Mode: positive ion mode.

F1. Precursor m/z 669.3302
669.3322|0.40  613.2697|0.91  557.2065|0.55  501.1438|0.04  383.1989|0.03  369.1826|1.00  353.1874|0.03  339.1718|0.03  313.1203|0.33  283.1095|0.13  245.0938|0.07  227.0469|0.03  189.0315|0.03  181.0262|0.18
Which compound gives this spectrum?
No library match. Tentative formulas, best first: C34H55O9P2+ (score 0.18, explains 100%). Mass differences fit C4H8 to 613.2697. RT = 8.9 min

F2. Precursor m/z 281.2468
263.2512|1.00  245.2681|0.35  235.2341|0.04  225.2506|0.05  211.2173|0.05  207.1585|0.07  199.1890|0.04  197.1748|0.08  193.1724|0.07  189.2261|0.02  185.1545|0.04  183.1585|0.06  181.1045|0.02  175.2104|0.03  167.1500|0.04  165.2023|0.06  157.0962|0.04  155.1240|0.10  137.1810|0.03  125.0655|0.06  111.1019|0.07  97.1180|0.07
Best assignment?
The ion is C18H33O2+. This scan alone may not settle the call. Much of the strong signal is not assigned to this ion. RT = 9.0 min

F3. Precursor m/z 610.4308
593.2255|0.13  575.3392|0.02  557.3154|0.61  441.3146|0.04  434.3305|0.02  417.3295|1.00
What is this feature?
The ion is C34H60NO8+. This scan alone may not settle the call. RT = 9.5 min

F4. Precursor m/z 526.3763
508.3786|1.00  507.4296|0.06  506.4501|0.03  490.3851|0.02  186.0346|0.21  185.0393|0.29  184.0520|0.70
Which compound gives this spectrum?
Best ion formula, uncertain: C26H55NO7P+. The selected precursor is its M+2 isotope peak. RT = 8.9 min

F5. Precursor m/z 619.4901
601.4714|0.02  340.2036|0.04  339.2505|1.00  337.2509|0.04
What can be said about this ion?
Best ion formula, uncertain: C36H68NaO6+. RT = 9.4 min

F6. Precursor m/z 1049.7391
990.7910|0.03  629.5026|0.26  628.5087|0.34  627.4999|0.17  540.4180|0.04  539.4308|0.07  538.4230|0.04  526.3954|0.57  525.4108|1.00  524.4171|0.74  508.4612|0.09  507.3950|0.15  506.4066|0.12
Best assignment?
The ion is C52H109N2O14P2+. The selected precursor is its M+2 isotope peak. RT = 9.2 min

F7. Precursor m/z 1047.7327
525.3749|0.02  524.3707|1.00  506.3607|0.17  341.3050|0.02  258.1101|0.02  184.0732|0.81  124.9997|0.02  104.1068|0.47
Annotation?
Main product ions: 184.0732 C5H15NO4P+, 104.1068 C5H14NO+. The ion is C52H109N2O14P2+. RT = 9.2 min

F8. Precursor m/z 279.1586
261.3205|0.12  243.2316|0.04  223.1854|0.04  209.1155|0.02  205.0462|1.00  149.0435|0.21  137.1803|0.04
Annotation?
The ion is C16H23O4+. This scan alone may not settle the call. Much of the strong signal is not assigned to this ion. RT = 9.0 min

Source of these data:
Source: Homo sapiens
Acquired on: LTQ Velos ETD
This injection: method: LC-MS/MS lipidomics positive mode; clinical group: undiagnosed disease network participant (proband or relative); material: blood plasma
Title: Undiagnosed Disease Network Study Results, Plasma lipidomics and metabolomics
